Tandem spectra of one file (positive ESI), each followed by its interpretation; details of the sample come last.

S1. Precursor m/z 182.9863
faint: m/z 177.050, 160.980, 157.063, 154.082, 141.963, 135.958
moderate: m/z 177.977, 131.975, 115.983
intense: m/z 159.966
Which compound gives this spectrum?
Likely inorganic or metal-containing ion. Estimated probability 0.80. Retention time: 189 s.

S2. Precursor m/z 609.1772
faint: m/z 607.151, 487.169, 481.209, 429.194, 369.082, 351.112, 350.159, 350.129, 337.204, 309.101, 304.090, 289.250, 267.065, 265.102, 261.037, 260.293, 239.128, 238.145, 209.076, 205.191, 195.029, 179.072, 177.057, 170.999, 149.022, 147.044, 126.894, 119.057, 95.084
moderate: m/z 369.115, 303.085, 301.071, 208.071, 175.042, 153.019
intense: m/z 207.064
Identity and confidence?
Composition C28H33O15+; not identified further. This scan alone may not settle the call. Estimated probability 0.93. Retention time: 200 s.
Fragment ions: 95.084 C7H11+; 147.044 C9H7O2+; 149.022 C8H5O3+; 153.019 C7H5O4+; 195.029 C9H7O5+; 207.064 C11H11O4+; 239.128 C13H19O4+; 261.037 C13H9O6+; 265.102 C21H13+; 267.065 C16H11O4+; 301.071 C16H13O6+; 303.085 C16H15O6+; 351.112 C10H23O13+; 369.082 C16H17O10+; 369.115 C17H21O9+; 429.194 C24H29O7+ loss of C4H4O8

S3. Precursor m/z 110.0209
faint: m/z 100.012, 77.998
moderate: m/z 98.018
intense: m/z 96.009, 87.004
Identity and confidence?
Likely magnesium adduct ion: MgC2H4N3O+. This scan alone may not settle the call. Estimated probability 0.90. Retention time: 221 s.

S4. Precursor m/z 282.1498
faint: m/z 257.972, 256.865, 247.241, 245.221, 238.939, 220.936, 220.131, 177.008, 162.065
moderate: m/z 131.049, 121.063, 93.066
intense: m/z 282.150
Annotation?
Composition C18H20NO2+; not identified further. This scan alone may not settle the call. Retention time: 270 s.

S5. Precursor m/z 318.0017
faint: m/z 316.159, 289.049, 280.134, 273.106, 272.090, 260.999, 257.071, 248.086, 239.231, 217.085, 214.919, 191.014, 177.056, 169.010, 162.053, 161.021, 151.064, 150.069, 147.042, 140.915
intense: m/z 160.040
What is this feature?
Composition C11H13NO4PS2+; not identified further. Retention time: 336 s.

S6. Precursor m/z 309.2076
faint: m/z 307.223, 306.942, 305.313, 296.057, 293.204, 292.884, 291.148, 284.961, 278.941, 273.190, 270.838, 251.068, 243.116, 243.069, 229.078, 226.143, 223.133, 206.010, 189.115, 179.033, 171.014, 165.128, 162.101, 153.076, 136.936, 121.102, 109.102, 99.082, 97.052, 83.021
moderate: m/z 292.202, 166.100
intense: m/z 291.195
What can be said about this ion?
Best ion formula, uncertain: C18H29O4+. Estimated probability 0.58. Retention time: 386 s.
Fragment ions: 109.102 C8H13+; 121.102 C9H13+ loss of C9H16O4; 165.128 C11H17O+ loss of C7H12O3; 223.133 C13H19O3+ loss of C5H10O; 291.195 C18H27O3+ loss of H2O

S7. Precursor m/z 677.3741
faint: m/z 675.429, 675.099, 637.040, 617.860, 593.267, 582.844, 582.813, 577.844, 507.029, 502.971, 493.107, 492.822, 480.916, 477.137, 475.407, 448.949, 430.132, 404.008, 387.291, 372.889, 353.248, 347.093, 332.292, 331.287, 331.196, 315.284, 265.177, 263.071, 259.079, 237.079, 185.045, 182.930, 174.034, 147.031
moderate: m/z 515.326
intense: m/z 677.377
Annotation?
Best ion formula, uncertain: C31H58NaO14+. Another ion of the same compound would help confirm this. Retention time: 415 s.

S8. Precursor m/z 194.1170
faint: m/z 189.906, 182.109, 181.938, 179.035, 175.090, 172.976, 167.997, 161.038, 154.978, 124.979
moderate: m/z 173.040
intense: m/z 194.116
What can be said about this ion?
Best ion formula, uncertain: C11H16NO2+. Retention time: 482 s.

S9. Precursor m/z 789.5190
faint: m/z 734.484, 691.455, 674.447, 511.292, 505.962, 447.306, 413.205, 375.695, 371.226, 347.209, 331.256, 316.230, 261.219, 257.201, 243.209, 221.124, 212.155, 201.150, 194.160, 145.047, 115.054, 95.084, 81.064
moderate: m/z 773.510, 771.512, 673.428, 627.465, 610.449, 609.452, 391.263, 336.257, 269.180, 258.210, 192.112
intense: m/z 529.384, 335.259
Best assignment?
Mass differences fit H2O to 771.512, C6H10O5 to 627.465, C6H12O6 to 609.452. Fragments with one fitting formula: 115.054 C9H7+. Retention time: 627 s.

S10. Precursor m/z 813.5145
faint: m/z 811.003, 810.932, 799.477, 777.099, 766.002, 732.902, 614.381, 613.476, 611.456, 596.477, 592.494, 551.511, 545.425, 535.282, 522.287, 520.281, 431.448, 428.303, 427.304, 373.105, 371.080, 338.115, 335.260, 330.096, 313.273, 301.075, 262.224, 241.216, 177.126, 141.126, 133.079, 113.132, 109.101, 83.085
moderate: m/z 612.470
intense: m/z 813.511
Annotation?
Fragments with one fitting formula: 113.132 C8H17+, 83.085 C6H11+. Retention time: 631 s.

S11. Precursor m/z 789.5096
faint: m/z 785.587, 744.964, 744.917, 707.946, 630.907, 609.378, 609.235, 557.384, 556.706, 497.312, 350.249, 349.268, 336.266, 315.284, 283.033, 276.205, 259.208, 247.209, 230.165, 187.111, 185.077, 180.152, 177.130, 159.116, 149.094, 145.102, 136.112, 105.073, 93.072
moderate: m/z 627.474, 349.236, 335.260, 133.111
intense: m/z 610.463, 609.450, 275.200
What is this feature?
Mass differences fit C6H12O6 to 609.450. Fragments with one fitting formula: 159.116 C12H15+, 145.102 C11H13+, 136.112 C9H14N+. Retention time: 639 s.

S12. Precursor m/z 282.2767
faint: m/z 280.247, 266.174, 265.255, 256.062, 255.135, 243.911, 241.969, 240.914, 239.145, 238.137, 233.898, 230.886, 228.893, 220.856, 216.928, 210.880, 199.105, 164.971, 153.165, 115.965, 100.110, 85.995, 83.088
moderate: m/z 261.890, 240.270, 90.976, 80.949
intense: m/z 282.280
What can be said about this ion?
Best ion formula, uncertain: C18H36NO+. This scan alone may not settle the call. Retention time: 843 s.

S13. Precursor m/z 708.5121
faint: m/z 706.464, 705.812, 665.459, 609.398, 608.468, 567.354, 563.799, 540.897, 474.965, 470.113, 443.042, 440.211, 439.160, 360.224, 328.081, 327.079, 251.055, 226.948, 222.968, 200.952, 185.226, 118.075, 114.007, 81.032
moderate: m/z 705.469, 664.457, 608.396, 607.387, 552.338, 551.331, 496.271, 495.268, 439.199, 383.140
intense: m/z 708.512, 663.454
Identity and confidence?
Mass differences fit C2H7N to 663.454. Tentative formulas, best first: C37H75NO9P+ (79% of fragment height). Retention time: 859 s.

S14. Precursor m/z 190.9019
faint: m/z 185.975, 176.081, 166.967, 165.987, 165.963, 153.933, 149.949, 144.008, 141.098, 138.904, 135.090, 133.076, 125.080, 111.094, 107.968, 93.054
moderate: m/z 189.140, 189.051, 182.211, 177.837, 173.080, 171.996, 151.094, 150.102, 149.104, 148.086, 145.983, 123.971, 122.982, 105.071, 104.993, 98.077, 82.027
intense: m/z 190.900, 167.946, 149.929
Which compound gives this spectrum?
No annotation. Retention time: 864 s.

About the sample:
Organism or sample type: Citrus sinensis
Acquired on: maXis 4G
Preparation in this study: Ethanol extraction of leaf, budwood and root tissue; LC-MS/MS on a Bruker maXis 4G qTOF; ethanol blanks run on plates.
Sample metadata: disease rating: 2.5; strain: Valencia scion; setting: orchard grove; material: Leaf; extract: ethanol; genotype: rootstock Swingle
Project: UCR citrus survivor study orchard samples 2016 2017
